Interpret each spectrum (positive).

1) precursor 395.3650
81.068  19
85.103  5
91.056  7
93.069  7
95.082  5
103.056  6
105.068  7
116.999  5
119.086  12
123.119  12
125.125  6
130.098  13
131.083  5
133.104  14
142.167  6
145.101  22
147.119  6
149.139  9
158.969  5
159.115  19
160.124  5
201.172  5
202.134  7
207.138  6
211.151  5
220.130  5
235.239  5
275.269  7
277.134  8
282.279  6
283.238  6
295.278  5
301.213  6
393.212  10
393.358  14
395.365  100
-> Composition C29H47+; not identified further. A better scan would help confirm this. Eluted at 9.1 min.

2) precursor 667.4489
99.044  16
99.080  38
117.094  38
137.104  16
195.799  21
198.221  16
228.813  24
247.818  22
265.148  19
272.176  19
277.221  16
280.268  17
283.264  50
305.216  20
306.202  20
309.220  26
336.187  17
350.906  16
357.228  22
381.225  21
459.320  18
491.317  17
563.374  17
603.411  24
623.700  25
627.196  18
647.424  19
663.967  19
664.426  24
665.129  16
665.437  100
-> Fragments with one fitting formula: 99.080 C6H11O+, 99.044 C5H7O2+. Eluted at 9.6 min.

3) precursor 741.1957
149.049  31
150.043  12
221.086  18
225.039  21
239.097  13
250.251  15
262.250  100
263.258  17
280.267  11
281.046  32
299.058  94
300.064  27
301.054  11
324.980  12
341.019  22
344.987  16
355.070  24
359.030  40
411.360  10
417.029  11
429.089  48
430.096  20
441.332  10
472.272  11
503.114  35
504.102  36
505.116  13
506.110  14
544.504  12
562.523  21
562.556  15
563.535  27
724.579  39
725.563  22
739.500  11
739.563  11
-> Reads as siloxane background ion. A better scan would help confirm this. Eluted at 8.8 min.

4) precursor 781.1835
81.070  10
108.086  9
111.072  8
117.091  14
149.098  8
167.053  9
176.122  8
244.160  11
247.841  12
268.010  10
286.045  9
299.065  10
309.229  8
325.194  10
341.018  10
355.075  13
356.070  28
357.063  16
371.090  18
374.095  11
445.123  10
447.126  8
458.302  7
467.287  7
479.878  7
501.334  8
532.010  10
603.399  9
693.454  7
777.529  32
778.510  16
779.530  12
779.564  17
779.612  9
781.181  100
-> Fragments with one fitting formula: 117.091 C6H13O2+, 81.070 C6H9+. Eluted at 8.8 min.

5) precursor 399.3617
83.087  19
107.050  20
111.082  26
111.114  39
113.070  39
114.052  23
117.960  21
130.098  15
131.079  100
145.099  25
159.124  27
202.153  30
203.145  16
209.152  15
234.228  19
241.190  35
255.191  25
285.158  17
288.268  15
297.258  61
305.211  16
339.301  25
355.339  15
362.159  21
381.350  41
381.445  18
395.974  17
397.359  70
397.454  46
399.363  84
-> Tentative composition C28H47O+. A better scan would help confirm this. Eluted at 8.6 min.

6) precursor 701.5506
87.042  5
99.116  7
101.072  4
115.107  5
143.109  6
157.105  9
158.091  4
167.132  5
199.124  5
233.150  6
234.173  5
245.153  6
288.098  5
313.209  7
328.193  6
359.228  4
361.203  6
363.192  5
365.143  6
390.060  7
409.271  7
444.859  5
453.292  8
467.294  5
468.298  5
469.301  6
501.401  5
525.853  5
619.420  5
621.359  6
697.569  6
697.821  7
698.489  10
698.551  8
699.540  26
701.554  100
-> Fragments with one fitting formula: 158.091 C6H12N3O2+, 99.116 C7H15+. Eluted at 9.1 min.
